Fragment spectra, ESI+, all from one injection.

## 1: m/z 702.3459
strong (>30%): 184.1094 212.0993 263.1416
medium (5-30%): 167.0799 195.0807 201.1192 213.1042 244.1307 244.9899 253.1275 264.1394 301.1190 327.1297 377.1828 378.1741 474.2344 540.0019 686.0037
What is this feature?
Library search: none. Formula: undetermined. Eluted at 3.5 min.

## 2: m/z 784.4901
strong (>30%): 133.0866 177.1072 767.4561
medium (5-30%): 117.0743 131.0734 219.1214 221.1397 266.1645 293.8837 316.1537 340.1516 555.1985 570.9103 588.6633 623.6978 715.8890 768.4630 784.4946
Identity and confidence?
Best ion formula, uncertain: C34H74NO18+. Eluted at 3.5 min.

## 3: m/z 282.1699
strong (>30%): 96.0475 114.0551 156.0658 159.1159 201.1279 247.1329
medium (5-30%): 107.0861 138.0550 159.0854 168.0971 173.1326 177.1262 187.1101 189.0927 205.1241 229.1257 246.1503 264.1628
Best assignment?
Likely formula C15H23NO4 ([M+H]+, ion C15H24NO4+). Eluted at 3.6 min.
Candidates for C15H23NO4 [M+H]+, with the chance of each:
- CC1CC(=CCC(CC(N)=O)CC(=O)O)C(=O)C(C)C1: 0.08
- Cycloheximide, CC1CC(C)C(=O)C(C(O)CC2CC(=O)NC(=O)C2)C1: 0.05
- something else: 0.87

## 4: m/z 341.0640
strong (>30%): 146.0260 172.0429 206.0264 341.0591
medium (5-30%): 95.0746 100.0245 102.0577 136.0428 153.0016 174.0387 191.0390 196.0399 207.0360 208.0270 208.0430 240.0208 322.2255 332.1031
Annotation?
Likely formula C14H16N2O4S2 ([M+H]+, ion C14H17N2O4S2+). This scan alone may not settle the call. Eluted at 3.8 min.

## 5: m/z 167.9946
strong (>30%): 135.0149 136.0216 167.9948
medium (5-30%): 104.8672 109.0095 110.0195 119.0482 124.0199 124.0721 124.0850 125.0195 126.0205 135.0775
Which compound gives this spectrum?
The ion is C7H6NS2+. This scan alone may not settle the call. Eluted at 3.8 min.

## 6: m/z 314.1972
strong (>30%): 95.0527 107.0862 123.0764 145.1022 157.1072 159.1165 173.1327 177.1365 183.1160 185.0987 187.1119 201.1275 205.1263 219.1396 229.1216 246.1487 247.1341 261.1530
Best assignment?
Best ion formula, uncertain: C16H28NO5+. Eluted at 3.9 min.

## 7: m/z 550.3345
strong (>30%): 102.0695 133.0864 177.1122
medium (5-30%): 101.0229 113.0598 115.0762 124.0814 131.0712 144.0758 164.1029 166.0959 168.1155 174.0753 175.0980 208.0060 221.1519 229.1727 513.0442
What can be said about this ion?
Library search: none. Formula: undetermined. Small ions: 115.0762 C6H11O2+, 101.0229 C4H5O3+. Eluted at 4.1 min.

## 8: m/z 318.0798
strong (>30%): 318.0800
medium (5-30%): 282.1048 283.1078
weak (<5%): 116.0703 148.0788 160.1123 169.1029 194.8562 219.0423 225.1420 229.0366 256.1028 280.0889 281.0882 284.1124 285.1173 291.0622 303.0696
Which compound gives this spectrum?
Best ion formula, uncertain: C19H13ClN3+. Eluted at 4.3 min.

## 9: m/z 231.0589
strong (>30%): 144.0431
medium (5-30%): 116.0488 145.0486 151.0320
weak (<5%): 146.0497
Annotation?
[M+H]+ of C12H10N2OS; best candidate, uncertain: 3-(4,5-dihydro-1,3-thiazole-2-carbonyl)-1H-indole, O=C(C1=NCCS1)c1c[nH]c2ccccc12. Likely class: Indoles and derivatives. Eluted at 4.3 min.
Candidates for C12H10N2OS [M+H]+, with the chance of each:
- 3-(4,5-dihydro-1,3-thiazole-2-carbonyl)-1H-indole, O=C(C1=NCCS1)c1c[nH]c2ccccc12: 0.54
- something else: 0.46

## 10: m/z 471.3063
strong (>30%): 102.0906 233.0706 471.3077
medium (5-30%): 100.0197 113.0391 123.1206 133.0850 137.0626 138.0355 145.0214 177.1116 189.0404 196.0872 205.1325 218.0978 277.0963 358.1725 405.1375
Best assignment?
Likely formula C24H42N2O7 ([M+H]+, ion C24H43N2O7+). This scan alone may not settle the call. Eluted at 4.4 min.

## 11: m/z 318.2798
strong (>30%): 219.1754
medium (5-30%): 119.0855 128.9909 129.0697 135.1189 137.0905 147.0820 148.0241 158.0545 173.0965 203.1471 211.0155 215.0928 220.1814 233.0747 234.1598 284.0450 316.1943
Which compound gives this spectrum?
Best ion formula, uncertain: C21H36NO+. Eluted at 5.3 min.

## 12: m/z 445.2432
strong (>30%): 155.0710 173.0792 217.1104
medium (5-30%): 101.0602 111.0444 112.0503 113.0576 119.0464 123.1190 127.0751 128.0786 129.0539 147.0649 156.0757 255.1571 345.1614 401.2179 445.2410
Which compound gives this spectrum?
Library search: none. Ranked ion formulas (unconfirmed): C23H33N4O5+, score 0.08. Eluted at 5.4 min.

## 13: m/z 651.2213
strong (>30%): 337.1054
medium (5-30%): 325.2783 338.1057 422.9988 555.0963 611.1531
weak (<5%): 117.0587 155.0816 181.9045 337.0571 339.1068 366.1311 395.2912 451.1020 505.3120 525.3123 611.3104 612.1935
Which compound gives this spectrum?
[2M+Na]+ of C18H18O5; best candidate, uncertain: Diethylene glycol dibenzoate, O=C(OCCOCCOC(=O)c1ccccc1)c1ccccc1. This ion alone may not settle the call. Eluted at 5.6 min.

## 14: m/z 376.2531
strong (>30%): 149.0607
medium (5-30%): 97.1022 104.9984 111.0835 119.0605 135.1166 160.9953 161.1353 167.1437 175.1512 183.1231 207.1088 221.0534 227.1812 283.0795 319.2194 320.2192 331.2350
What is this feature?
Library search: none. Formula: undetermined. Small ions: 167.1437 C11H19O+, 135.1166 C10H15+, 97.1022 C7H13+. Eluted at 5.7 min.

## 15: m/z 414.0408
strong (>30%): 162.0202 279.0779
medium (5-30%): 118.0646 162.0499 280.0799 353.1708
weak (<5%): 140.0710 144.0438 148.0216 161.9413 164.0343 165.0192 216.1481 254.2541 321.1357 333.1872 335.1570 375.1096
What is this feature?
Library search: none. Ranked ion formulas (unconfirmed): C15H16N3O7S2+, score 0.21. Small ions: 118.0646 C8H8N+. Eluted at 5.7 min.

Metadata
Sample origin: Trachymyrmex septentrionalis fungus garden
Mass spectrometer: maXis
Sample: material: fungus garden; method: C18 UHPLC, maXis Q-TOF ESI; extract: DCM:MeOH 2:1
Title: 20180213 NSF FGA metadata MassIVE
